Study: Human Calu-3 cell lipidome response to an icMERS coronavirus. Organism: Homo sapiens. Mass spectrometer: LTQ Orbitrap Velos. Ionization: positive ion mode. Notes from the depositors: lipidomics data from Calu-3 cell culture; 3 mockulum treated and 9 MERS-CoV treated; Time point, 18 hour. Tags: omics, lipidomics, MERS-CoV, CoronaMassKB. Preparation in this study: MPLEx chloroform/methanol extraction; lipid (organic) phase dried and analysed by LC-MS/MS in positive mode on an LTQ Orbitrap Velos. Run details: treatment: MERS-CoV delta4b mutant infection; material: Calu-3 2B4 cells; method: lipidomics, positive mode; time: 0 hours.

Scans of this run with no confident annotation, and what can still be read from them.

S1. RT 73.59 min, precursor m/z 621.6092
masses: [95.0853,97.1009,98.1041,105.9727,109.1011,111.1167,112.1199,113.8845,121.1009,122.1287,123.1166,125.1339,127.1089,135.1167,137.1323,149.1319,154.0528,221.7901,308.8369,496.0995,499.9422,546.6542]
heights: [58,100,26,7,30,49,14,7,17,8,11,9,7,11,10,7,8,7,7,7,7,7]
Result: Low-mass fragments fit 149.1319 C11H17+, 137.1323 C10H17+, 135.1167 C10H15+, 123.1166 C9H15+, 121.1009 C9H13+, 111.1167 C8H15+, 109.1011 C8H13+, 97.1009 C7H13+, 95.0853 C7H11+. Candidate ion formulas, none certain: C43H77N2+ 0.20.

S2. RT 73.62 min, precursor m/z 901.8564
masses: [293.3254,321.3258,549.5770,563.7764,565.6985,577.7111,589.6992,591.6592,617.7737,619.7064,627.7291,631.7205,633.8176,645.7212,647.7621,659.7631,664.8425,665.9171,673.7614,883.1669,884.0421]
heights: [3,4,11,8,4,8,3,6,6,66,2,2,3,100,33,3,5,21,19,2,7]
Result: Ion formula C59H113O5+; adduct and structure open. This scan alone may not settle the call.

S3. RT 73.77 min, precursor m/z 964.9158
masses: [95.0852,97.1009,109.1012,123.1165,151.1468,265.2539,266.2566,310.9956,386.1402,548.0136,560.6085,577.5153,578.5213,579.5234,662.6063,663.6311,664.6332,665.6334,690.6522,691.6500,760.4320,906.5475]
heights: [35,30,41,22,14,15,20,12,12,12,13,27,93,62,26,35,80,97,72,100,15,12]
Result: Low-mass fragments fit 123.1165 C9H15+, 109.1012 C8H13+, 97.1009 C7H13+, 95.0852 C7H11+.

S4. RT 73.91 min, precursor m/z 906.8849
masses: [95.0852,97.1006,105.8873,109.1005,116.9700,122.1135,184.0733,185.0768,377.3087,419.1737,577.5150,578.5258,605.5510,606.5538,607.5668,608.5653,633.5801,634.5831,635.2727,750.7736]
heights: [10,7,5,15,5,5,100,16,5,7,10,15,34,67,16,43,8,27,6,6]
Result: Low-mass fragments fit 109.1005 C8H13+, 97.1006 C7H13+, 95.0852 C7H11+.

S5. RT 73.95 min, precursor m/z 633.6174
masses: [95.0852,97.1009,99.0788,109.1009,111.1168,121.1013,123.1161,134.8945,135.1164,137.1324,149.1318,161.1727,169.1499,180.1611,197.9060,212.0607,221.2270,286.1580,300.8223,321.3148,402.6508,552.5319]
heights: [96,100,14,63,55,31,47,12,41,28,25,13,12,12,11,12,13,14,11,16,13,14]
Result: Candidate ion formulas, none certain: C42H81O3+ 0.81. If right, neutral C42H80O3, [M+H]+. If C42H81O3+: main product ions: 321.3148 C22H41O+, 221.2270 C16H29+, 149.1318 C11H17+, 137.1324 C10H17+, 135.1164 C10H15+, 123.1161 C9H15+, 121.1013 C9H13+, 111.1168 C8H15+, 109.1009 C8H13+, 97.1009 C7H13+, 95.0852 C7H11+.

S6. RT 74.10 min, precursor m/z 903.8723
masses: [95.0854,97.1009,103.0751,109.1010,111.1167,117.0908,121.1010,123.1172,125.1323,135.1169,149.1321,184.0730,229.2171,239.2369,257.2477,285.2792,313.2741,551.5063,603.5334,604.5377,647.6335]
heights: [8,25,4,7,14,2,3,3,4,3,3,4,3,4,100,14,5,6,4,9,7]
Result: Best ion formula, uncertain: C59H115O5+.
Peak assignments: 95.0854 C7H11+; 97.1009 C7H13+; 103.0751 C5H11O2+; 109.1010 C8H13+; 111.1167 C8H15+; 125.1323 C9H17+; 239.2369 C16H31O+; 257.2477 C16H33O2+; 285.2792 C18H37O2+; 313.2741 C19H37O3+; 647.6335 C43H83O3+

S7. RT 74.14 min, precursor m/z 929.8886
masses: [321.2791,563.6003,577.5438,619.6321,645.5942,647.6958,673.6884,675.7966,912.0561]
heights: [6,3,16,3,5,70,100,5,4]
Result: Best ion formula, uncertain: C61H117O5+. (p = 0.51).
Peak assignments: 321.2791 C21H37O2+; 673.6884 C46H89O2+

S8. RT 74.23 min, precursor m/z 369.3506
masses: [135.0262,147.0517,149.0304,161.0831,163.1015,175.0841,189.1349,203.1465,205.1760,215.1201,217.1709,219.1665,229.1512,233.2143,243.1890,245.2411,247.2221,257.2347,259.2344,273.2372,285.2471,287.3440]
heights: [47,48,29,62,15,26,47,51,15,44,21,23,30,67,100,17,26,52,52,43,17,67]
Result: Ion formula C27H45+; adduct and structure open. This scan alone may not settle the call. Much of the strong signal is not assigned to this ion.

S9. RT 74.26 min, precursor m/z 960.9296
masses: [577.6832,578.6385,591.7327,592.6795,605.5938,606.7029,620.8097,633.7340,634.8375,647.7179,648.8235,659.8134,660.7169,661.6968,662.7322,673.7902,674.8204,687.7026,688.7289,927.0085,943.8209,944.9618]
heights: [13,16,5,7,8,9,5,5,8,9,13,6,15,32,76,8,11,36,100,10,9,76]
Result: Best ion formula, uncertain: C62H122NO5+. This scan alone may not settle the call.

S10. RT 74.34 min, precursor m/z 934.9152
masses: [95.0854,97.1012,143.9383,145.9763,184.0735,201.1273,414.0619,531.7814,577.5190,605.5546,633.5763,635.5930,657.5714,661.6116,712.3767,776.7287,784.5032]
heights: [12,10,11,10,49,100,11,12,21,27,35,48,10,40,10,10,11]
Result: Low-mass fragments fit 97.1012 C7H13+, 95.0854 C7H11+.

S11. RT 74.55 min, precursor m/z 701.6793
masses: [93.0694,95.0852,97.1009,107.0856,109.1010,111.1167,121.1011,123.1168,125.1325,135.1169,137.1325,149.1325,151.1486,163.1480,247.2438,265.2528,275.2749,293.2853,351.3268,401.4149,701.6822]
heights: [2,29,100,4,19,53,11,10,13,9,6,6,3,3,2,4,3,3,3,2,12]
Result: Candidate ion formulas, none certain: C47H89O3+ 0.84. If right, neutral C47H88O3, [M+H]+. If C47H89O3+: fragments: 265.2528 C18H33O+, 149.1325 C11H17+, 137.1325 C10H17+, 135.1169 C10H15+, 125.1325 C9H17+, 123.1168 C9H15+, 121.1011 C9H13+, 111.1167 C8H15+, 109.1010 C8H13+, 97.1009 C7H13+, 95.0852 C7H11+.

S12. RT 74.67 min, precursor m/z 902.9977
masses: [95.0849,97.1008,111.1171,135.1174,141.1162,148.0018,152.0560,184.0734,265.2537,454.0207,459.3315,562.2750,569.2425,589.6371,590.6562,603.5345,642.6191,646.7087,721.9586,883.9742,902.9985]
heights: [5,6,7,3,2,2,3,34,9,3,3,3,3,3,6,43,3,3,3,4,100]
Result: Low-mass fragments fit 135.1174 C10H15+, 111.1171 C8H15+, 97.1008 C7H13+, 95.0849 C7H11+.

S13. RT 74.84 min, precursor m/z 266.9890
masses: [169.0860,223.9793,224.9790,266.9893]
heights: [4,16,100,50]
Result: Reads as inorganic or metal-containing ion. (p = 0.80)

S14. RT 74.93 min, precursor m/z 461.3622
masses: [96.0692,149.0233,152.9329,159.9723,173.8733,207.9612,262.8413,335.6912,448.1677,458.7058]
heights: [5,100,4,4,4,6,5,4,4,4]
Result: Best ion formula, uncertain: C29H49O4+. Class: Benzene and substituted derivatives. (p = 0.61).
Chance of each structure for C29H48O4 [M+H]+: 1-O-decyl 2-O-undecyl benzene-1,2-dicarboxylate, CCCCCCCCCCCOC(=O)c1ccccc1C(=O)OCCCCCCCCCC (0.17); 1-O-decyl 2-O-(9-methyldecyl) benzene-1,2-dicarboxylate, CCCCCCCCCCOC(=O)c1ccccc1C(=O)OCCCCCCCCC(C)C (0.05); 1-O-hexadecyl 2-O-(3-methylbutyl) benzene-1,2-dicarboxylate, CCCCCCCCCCCCCCCCOC(=O)c1ccccc1C(=O)OCCC(C)C (0.04); CCCCCCCCCCCCCCOC(=O)c1ccccc1C(=O)OC(C)CCC(C)C (0.03); 2-O-(8-methylnonyl) 1-O-undecyl benzene-1,2-dicarboxylate, CCCCCCCCCCCOC(=O)c1ccccc1C(=O)OCCCCCCCC(C)C (0.03); not listed (0.68)
Peak assignments: 149.0233 C8H5O3+

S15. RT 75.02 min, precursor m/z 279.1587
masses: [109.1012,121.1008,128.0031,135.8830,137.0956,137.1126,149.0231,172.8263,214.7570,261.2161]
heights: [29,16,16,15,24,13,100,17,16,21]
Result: Likely formula C16H22O4 ([M+H]+, ion C16H23O4+). (p = 0.88).
Chance of each structure for C16H22O4 [M+H]+: Dibutyl phthalate, CCCCOC(=O)c1ccccc1C(=O)OCCCC (0.30); not listed (0.70)
Peak assignments: 109.1012 C8H13+ (loss of C8H10O4); 121.1008 C9H13+ (loss of C7H10O4); 137.0956 C9H13O+ (loss of C7H10O3); 149.0231 C8H5O3+ (loss of C8H18O)

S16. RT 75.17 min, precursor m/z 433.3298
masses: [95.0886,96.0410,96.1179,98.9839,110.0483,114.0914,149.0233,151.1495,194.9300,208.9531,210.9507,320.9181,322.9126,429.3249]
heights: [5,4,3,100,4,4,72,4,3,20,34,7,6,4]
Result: Best ion formula, uncertain: C27H45O4+. This scan alone may not settle the call. Much of the strong signal is not assigned to this ion.

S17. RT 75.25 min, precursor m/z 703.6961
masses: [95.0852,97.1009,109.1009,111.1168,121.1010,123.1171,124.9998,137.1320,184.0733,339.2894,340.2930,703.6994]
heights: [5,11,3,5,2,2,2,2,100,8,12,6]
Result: Low-mass fragments fit 111.1168 C8H15+, 97.1009 C7H13+, 95.0852 C7H11+.

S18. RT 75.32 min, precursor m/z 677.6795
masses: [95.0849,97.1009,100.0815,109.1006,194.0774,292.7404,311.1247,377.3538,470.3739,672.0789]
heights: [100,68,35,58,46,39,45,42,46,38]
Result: Likely formula C45H88O3 ([M+H]+, ion C45H89O3+).

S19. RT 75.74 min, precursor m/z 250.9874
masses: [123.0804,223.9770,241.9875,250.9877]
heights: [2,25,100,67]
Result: Reads as inorganic or metal-containing ion. (p = 0.80)

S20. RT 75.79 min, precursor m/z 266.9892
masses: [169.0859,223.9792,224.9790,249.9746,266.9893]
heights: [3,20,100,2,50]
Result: Reads as inorganic or metal-containing ion. (p = 0.80)

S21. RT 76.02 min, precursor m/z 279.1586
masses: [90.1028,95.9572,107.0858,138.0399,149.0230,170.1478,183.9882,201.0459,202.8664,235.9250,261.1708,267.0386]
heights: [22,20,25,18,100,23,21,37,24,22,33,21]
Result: Likely formula C16H22O4 ([M+H]+, ion C16H23O4+).

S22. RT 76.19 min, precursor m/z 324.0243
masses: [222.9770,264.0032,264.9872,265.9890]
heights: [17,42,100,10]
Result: Mass differences fit C2H4O2 to 264.0032. Candidate ion formulas, none certain: C8H16KNO8P+ 0.48.
